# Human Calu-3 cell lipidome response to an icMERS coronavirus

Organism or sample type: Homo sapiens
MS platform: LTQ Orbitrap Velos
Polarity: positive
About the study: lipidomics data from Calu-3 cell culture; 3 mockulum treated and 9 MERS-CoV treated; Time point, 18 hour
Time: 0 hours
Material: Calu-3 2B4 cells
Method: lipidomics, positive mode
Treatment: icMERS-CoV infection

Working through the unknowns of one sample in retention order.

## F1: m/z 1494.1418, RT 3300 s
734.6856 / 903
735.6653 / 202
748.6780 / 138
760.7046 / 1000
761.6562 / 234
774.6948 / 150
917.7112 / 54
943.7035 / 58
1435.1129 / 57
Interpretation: Tentative composition C80H164N2NaO16P2+. This ion alone may not settle the call. Much of the strong signal is not assigned to this ion.

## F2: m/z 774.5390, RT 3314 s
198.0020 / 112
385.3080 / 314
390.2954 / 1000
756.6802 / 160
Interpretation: Tentative composition C45H77NO7P+. A better scan would help confirm this.

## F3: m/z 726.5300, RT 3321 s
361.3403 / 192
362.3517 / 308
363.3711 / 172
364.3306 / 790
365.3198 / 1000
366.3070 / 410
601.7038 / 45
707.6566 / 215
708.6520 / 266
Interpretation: Tentative composition C41H75NO7P+. What was isolated is the M+2 isotope of that ion.

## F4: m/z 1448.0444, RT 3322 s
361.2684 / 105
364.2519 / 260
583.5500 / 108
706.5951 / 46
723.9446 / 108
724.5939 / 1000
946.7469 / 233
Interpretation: Composition C82H149N2O14P2+; not identified further. This ion alone may not settle the call. Much of the strong signal is not assigned to this ion.

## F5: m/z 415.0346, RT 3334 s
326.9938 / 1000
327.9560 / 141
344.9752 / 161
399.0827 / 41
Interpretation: Likely inorganic or metal-containing ion. A better scan would help confirm this.

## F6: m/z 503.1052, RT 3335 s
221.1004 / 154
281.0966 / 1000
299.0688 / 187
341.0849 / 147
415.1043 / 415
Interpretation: Likely siloxane background ion. A better scan would help confirm this.

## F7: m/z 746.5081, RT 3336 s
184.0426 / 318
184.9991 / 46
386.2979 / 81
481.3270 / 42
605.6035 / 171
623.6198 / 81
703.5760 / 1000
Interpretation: Tentative composition C41H74NNaO7P+. A better scan would help confirm this. Much of the strong signal is not assigned to this ion.

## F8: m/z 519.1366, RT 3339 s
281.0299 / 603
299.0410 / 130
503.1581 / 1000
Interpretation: Likely siloxane background ion. A better scan would help confirm this.

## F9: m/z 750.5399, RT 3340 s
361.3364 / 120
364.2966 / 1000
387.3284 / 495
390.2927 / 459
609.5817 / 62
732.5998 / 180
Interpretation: Composition C43H77NO7P+; not identified further. Likely class: Glycerophospholipids. A better scan would help confirm this.

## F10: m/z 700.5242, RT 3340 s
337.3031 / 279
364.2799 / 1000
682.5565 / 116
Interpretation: Composition C39H75NO7P+; not identified further. A better scan would help confirm this.

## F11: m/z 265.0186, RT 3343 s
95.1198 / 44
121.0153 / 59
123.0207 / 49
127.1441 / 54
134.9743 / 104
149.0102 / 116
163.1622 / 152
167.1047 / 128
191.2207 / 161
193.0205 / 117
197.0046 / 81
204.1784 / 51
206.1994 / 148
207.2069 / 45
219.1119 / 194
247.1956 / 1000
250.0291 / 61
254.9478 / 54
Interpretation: Likely inorganic or metal-containing ion. A better scan would help confirm this.

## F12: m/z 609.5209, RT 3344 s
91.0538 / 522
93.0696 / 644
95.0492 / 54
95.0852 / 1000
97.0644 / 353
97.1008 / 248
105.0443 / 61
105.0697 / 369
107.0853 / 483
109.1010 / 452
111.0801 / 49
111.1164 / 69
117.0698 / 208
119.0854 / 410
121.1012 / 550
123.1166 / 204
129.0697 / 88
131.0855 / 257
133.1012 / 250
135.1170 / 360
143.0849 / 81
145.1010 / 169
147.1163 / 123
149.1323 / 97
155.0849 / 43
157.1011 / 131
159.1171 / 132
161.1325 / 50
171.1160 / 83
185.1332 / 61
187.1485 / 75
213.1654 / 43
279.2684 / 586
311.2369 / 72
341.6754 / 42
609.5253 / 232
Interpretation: Fragments with one fitting formula: 121.1012 C9H13+, 107.0853 C8H11+, 95.0852 C7H11+, 93.0696 C7H9+, 91.0538 C7H7+. Possible markers: 91.0538 (benzyl or tropylium). Formula candidates: C41H69O3+ (score 0.69, explains 100%). If right, neutral C41H68O3, [M+H]+. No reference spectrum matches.

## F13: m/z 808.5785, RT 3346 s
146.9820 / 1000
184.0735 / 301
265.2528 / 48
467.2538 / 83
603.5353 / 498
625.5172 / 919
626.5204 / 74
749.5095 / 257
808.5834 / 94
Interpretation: Mass differences fit C3H9N to 749.5095. Composition C44H84NNaO8P+; not identified further. Likely class: Glycerophospholipids.

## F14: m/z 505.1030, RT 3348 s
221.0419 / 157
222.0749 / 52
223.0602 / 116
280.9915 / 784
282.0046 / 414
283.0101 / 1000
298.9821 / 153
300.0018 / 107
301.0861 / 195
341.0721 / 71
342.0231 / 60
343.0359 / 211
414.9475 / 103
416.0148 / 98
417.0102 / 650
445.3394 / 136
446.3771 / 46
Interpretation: Likely siloxane background ion. A better scan would help confirm this.

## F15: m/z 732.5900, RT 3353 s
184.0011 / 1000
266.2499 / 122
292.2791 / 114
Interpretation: Tentative composition C41H83NO7P+. A better scan would help confirm this.

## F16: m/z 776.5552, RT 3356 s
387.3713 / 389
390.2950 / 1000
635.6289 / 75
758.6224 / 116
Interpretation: Tentative composition C45H79NO7P+. A better scan would help confirm this.
